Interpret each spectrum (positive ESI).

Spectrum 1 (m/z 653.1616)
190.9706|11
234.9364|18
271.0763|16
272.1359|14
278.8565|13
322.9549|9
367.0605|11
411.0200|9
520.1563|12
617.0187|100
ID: Tentative composition C29H31O17+. The selected precursor is its M+2 isotope peak. The spectrum may be mixed. Retention time: 2948 s. Energy setting: 35.

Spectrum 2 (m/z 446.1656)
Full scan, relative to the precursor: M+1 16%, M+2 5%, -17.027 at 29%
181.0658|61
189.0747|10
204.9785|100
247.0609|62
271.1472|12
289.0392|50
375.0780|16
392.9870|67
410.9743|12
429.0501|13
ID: Composition C19H28NO11+; not identified further. A better scan would help confirm this. Some main peaks are unassigned, so the spectrum may be mixed. Retention time: 2949 s. Energy setting: 35.

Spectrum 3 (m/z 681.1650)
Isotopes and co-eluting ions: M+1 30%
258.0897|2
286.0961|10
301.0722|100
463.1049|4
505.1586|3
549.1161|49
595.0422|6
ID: Tentative composition C30H33O18+. A better scan would help confirm this. Retention time: 2953 s. Energy setting: 35.

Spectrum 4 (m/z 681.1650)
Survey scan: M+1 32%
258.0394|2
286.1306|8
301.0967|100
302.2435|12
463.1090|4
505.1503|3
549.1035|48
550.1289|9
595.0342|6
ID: Tentative composition C30H33O18+. A better scan would help confirm this. Some main peaks are unassigned, so the spectrum may be mixed. Retention time: 2955 s. Energy setting: 35.

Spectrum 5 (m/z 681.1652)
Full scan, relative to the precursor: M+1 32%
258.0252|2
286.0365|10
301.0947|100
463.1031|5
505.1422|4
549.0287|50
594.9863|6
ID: Tentative composition C30H33O18+. A better scan would help confirm this. Retention time: 2956 s. Energy setting: 35.

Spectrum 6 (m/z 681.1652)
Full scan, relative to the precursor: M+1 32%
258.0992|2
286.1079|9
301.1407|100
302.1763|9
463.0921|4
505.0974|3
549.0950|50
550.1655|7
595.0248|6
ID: Tentative composition C30H33O18+. A better scan would help confirm this. Retention time: 2956 s. Energy setting: 35.

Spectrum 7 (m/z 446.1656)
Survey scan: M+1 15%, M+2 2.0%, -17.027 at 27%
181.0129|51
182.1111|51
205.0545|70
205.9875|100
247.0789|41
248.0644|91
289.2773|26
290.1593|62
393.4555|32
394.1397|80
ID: Composition C19H28NO11+; not identified further. A better scan would help confirm this. Some main peaks are unassigned, so the spectrum may be mixed. Retention time: 2957 s. Energy setting: 35.

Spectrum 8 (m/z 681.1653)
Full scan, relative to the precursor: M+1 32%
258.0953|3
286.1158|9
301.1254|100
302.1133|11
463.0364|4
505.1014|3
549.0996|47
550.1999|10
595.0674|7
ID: Tentative composition C30H33O18+. A better scan would help confirm this. Retention time: 2958 s. Energy setting: 35.

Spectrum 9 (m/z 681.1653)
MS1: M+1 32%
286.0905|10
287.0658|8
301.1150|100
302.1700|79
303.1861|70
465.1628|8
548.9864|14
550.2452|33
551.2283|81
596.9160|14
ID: Tentative composition C30H33O18+. A better scan would help confirm this. Some main peaks are unassigned, so the spectrum may be mixed. Retention time: 2958 s. Energy setting: 35.

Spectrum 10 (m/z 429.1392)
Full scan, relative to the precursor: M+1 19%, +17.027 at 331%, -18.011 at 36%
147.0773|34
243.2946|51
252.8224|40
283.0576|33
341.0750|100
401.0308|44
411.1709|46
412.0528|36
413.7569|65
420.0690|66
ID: Composition C19H25O11+; not identified further. This ion alone may not settle the call. Some main peaks are unassigned, so the spectrum may be mixed. Retention time: 2958 s. Energy setting: 35.

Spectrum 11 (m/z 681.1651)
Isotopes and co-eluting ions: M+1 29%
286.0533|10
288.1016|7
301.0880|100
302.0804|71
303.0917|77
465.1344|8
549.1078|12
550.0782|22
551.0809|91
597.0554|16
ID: Tentative composition C30H33O18+. A better scan would help confirm this. Estimated probability 0.76. Retention time: 2959 s. Energy setting: 35.
Chance of each structure for C30H32O18 [M+H]+: 12% Chrysoeriol 7-O-(6''-malonyl-apiosyl-glucoside), COc1cc(-c2cc(=O)c3c(O)cc(OC4OC(COC(=O)CC(=O)O)C(O)C(O)C4OC4OCC(O)(CO)C4O)cc3o2)ccc1O; 88% not listed
Peak formulas, by exact mass: 303.0917 C9H19O11+; 465.1344 C29H21O6+; 549.1078 C21H25O17+; 550.0782 C20H22O18+•; 551.0809 C27H19O13+

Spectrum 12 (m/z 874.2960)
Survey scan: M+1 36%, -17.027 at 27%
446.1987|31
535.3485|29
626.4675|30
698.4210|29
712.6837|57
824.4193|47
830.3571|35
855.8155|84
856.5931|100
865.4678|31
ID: Tentative composition C38H52NO22+. This ion alone may not settle the call. Some main peaks are unassigned, so the spectrum may be mixed. Retention time: 2961 s. Energy setting: 35.

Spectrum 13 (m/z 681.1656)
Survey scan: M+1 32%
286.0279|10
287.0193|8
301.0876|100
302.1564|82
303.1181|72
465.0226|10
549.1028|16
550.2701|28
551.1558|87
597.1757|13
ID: Tentative composition C30H33O18+. A better scan would help confirm this. Retention time: 2961 s. Energy setting: 35.

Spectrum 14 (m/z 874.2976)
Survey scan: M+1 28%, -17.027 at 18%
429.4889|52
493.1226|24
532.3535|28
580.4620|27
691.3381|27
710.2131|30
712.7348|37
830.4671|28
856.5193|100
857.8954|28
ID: Composition C38H52NO22+; not identified further. This ion alone may not settle the call. Some main peaks are unassigned, so the spectrum may be mixed. Retention time: 2964 s. Energy setting: 35.

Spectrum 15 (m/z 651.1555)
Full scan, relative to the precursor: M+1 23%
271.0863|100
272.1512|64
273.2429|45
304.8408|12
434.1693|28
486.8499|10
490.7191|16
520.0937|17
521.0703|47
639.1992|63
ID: Composition C29H31O17+; not identified further. A better scan would help confirm this. Some main peaks are unassigned, so the spectrum may be mixed. Retention time: 2970 s. Energy setting: 35.

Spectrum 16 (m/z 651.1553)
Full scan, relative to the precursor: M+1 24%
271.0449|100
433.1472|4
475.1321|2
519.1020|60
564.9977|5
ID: Composition C29H31O17+; not identified further. A better scan would help confirm this. Estimated probability 0.98. Retention time: 2972 s. Energy setting: 35.
Peak formulas, by exact mass: 271.0449 C11H11O8+

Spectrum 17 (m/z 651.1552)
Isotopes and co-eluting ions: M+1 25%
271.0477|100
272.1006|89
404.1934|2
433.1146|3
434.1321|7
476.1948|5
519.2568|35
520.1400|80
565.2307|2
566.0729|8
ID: Composition C29H31O17+; not identified further. A better scan would help confirm this. Some main peaks are unassigned, so the spectrum may be mixed. Retention time: 2974 s. Energy setting: 35.

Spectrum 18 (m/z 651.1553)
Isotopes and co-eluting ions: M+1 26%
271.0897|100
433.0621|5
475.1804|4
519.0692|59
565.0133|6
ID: Composition C29H31O17+; not identified further. A better scan would help confirm this. Some main peaks are unassigned, so the spectrum may be mixed. Retention time: 2975 s. Energy setting: 35.

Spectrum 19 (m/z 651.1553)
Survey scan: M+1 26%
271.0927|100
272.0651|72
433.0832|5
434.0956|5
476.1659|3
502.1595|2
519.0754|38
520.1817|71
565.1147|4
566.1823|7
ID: Composition C29H31O17+; not identified further. A better scan would help confirm this. Some main peaks are unassigned, so the spectrum may be mixed. Retention time: 2975 s. Energy setting: 35.

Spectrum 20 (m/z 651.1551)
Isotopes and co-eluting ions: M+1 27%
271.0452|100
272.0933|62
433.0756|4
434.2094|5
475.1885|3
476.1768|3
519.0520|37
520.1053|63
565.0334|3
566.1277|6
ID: Ion C29H31O17+, likely [M+H]+ of C29H30O17; structure open. A better scan would help confirm this. Estimated probability 0.77. Retention time: 2977 s. Energy setting: 35.
Peak formulas, by exact mass: 271.0452 C11H11O8+; 520.1053 C20H24O16+•

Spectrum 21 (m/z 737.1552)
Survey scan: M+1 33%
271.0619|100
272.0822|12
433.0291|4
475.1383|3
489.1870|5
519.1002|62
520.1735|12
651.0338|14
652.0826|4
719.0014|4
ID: Tentative composition C32H33O20+. A better scan would help confirm this. Retention time: 2977 s. Energy setting: 35.

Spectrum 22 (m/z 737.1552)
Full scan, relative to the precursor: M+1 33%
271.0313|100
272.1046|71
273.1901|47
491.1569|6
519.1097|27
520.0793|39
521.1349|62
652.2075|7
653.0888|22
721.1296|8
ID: Tentative composition C32H33O20+. A better scan would help confirm this. Retention time: 2978 s. Energy setting: 35.

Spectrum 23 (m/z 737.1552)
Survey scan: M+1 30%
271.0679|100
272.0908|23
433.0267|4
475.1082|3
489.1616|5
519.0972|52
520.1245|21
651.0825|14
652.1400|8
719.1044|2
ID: Tentative composition C32H33O20+. A better scan would help confirm this. Retention time: 2979 s. Energy setting: 35.

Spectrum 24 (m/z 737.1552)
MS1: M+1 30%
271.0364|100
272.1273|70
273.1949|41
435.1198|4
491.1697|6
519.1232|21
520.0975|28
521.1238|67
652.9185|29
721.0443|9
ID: Tentative composition C32H33O20+. A better scan would help confirm this. Retention time: 2979 s. Energy setting: 35.

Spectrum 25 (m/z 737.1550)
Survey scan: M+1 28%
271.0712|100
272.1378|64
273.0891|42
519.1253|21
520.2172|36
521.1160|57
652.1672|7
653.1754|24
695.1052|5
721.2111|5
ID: Tentative composition C32H33O20+. A better scan would help confirm this. Some main peaks are unassigned, so the spectrum may be mixed. Retention time: 2981 s. Energy setting: 35.

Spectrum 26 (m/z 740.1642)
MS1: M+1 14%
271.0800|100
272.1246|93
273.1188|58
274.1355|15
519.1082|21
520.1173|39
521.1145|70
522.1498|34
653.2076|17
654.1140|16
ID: Ranked ion formulas (unconfirmed): C24H39NO23P+, score 0.37. Retention time: 2983 s. Energy setting: 35.

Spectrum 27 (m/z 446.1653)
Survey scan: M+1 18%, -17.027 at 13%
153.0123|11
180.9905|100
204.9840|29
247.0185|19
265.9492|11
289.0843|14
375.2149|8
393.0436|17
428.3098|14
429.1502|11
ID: Composition C19H28NO11+; not identified further. A better scan would help confirm this. Some main peaks are unassigned, so the spectrum may be mixed. Retention time: 2989 s. Energy setting: 35.

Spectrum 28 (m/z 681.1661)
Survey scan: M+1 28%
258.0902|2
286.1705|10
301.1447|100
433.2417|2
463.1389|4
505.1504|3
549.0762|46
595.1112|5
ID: Ion C30H33O18+, likely [M+H]+ of C30H32O18; structure open. A better scan would help confirm this. Estimated probability 0.72. Retention time: 2990 s. Energy setting: 35.
Peak formulas, by exact mass: 301.1447 C18H21O4+

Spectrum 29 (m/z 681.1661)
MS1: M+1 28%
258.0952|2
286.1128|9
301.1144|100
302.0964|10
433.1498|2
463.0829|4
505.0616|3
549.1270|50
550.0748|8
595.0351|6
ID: Composition C30H33O18+; not identified further. A better scan would help confirm this. Retention time: 2990 s. Energy setting: 35.

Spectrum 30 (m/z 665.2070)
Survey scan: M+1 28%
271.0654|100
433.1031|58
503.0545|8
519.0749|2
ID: Tentative composition C31H37O16+. A better scan would help confirm this. Estimated probability 0.89. Retention time: 2990 s. Energy setting: 35.
Peak formulas, by exact mass: 271.0654 C8H15O10+

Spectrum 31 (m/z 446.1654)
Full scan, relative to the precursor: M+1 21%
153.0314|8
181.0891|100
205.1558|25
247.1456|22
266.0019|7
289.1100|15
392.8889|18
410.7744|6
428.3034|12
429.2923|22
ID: Composition C19H28NO11+; not identified further. A better scan would help confirm this. Retention time: 2991 s. Energy setting: 35.

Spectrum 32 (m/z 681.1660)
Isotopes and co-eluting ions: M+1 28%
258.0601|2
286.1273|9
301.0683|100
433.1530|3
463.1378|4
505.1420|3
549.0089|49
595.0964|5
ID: Tentative composition C30H33O18+. Retention time: 2991 s. Energy setting: 35.

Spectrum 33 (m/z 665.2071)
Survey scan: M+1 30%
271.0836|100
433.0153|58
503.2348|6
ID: Tentative composition C31H37O16+. A better scan would help confirm this. Retention time: 2992 s. Energy setting: 35.

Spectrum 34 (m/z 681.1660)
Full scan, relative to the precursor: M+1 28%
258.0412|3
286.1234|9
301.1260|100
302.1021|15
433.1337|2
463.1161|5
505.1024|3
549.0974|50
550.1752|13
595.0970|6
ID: Composition C30H33O18+; not identified further. A better scan would help confirm this. Retention time: 2992 s. Energy setting: 35.

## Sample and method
Listed for the study as a whole: Petroselinum crispum, blank sample
MS platform: LTQ-FT (Thermo Fisher Scientific)
This injection: tissue: shoot; treatment: greenhouse grown, 34S labeled; cultivar: Paramount
Dataset: LC-MS analysis of parsley
Repository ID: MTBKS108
